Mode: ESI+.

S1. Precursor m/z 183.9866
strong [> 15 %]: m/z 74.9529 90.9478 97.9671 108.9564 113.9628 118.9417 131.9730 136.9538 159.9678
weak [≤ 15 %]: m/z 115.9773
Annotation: Likely inorganic or metal-containing ion. Retention 565 s.

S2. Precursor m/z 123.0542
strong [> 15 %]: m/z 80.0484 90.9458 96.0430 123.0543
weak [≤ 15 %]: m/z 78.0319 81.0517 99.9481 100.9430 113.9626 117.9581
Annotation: [M+H]+ of C6H6N2O, probably Nicotinamide, NC(=O)c1cccnc1. Class: Pyridines and derivatives. A better scan would help confirm this. Retention 571 s.
Peak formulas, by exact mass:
123.0543 C6H7N2O+ precursor
96.0430 C5H6NO+
80.0484 C5H6N+
78.0319 C5H4N+
Structure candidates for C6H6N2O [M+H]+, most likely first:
Nicotinamide, NC(=O)c1cccnc1 (82%)
none of these (18%)

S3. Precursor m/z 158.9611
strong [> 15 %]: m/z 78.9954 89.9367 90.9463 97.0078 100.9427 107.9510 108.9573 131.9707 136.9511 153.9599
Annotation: Likely inorganic or metal-containing ion. Retention 575 s.

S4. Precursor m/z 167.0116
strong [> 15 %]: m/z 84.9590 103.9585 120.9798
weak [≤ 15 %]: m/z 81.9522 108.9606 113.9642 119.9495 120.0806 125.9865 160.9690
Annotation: Probably not a sample metabolite as such: calcium adduct ion, CaC5H7N2O2+. A better scan would help confirm this. Retention 581 s.

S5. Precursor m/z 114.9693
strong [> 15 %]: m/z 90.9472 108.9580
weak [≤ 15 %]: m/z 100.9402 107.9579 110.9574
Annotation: Likely inorganic or metal-containing ion. A better scan would help confirm this. Retention 583 s.

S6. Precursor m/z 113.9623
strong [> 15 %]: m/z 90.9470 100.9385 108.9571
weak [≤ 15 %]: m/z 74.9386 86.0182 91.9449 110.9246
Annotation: Probably not a sample metabolite as such: iron adduct ion, FeC2H4NO+. A better scan would help confirm this. Retention 589 s.

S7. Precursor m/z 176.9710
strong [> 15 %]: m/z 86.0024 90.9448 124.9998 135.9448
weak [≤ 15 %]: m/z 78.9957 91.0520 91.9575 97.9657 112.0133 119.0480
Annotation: Tentative composition CH7O6P2+. Some main peaks are unassigned, so the spectrum may be mixed. Retention 595 s.

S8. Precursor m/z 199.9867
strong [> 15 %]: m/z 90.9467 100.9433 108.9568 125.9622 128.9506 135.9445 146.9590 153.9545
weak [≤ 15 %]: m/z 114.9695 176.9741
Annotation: Likely inorganic or metal-containing ion. A better scan would help confirm this. Retention 601 s.

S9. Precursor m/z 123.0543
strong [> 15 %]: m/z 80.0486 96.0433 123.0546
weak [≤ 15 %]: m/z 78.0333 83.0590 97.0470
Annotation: Likely Nicotinamide, NC(=O)c1cccnc1 or a close isomer (C6H6N2O, [M+H]+). Class: Pyridines and derivatives. Retention 606 s.
Peak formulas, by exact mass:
123.0546 C6H7N2O+ precursor
96.0433 C5H6NO+
80.0486 C5H6N+
78.0333 C5H4N+
Structure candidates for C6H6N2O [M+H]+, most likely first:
Nicotinamide, NC(=O)c1cccnc1 (46%)
none of these (54%)

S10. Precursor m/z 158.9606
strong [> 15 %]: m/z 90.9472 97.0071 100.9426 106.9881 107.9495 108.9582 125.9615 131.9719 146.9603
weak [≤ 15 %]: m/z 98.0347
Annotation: Likely inorganic or metal-containing ion. Retention 610 s.

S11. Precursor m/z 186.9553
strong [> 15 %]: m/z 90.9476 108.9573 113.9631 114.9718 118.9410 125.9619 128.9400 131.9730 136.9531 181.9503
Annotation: Likely inorganic or metal-containing ion. A better scan would help confirm this. Retention 612 s.

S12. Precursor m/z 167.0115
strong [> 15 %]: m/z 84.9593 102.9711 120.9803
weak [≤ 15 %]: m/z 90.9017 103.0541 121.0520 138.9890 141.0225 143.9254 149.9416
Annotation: Likely inorganic or metal-containing ion. Retention 613 s.

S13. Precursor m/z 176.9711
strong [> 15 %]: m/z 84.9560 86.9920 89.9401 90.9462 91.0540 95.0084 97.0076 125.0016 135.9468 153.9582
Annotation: No confident formula. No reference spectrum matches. Retention 627 s.

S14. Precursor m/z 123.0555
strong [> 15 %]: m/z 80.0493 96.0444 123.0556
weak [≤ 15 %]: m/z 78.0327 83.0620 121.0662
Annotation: [M+H]+ of C6H6N2O, probably Nicotinamide, NC(=O)c1cccnc1. Class: Pyridines and derivatives. Retention 632 s.
Peak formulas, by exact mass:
123.0556 C6H7N2O+ precursor
96.0444 C5H6NO+
80.0493 C5H6N+
78.0327 C5H4N+
Structure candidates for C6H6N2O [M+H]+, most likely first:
Nicotinamide, NC(=O)c1cccnc1 (90%)
none of these (10%)

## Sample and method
Organism or sample type: Mus musculus
MS platform: maXis
Study: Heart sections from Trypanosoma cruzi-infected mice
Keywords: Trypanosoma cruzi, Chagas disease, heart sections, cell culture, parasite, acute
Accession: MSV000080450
